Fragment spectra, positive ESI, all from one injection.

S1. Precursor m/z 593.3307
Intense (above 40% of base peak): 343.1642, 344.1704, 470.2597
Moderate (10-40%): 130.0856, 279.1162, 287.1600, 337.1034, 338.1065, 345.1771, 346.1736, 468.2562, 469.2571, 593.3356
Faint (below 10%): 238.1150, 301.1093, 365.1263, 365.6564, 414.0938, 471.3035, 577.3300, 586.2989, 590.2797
Likely formula C33H44N4O6 ([M+H]+, ion C33H45N4O6+). Likely class: Tetrapyrroles and derivatives. (p = 0.84). It comes off at 298 s.
Possible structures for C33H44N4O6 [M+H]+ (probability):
  Urobilinogen, CCC1=C(C)C(Cc2[nH]c(Cc3[nH]c(CC4NC(=O)C(C)=C4CC)c(C)c3CCC(=O)O)c(CCC(=O)O)c2C)NC1=O: 46%
  C=CC1=C(C)C(Cc2[nH]c(Cc3[nH]c(CC4NC(=O)C(C)C4CC)c(C)c3CCC(=O)O)c(CCC(=O)O)c2C)NC1=O: 3%
  other: 51%
Peaks:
  m/z 470.2597 C26H36N3O5+
  m/z 469.2571 C31H35NO3+•
  m/z 345.1771 C19H25N2O4+
  m/z 344.1704 C22H22N3O+
  m/z 343.1642 C24H23O2+
  m/z 337.1034 C20H17O5+
  m/z 301.1093 C11H17N4O6+
  m/z 287.1600 C18H23O3+
  m/z 238.1150 C11H16N3O3+
  m/z 130.0856 C6H12NO2+

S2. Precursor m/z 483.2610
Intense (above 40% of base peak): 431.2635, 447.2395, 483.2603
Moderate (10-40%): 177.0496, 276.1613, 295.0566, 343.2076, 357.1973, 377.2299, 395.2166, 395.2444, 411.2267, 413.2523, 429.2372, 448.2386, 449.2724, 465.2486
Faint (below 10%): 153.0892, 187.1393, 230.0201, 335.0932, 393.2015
Precursor loses H2O to 465.2486. Formula candidates: C23H39N4O5S+ 0.12. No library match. It comes off at 301 s.

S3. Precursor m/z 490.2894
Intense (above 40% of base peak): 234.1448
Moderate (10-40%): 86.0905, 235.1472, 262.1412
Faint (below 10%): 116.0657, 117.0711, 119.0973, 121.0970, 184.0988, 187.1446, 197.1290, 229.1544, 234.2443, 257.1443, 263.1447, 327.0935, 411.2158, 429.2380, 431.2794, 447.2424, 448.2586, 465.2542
Likely formula C26H39N3O6 ([M+H]+, ion C26H40N3O6+). This scan alone may not settle the call. (p = 0.77). It comes off at 301 s.
Peaks:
  m/z 447.2424 C24H35N2O6+ (loss of C2H5N)
  m/z 262.1412 C15H20NO3+
  m/z 234.1448 C14H20NO2+
  m/z 197.1290 C15H17+

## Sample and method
Source: Mus musculus
Mass spectrometer: maXis
Sample: strain: C57BL/6NHsd; material: feces
Project: Letrozole Treated Mice Fecal Metabolome
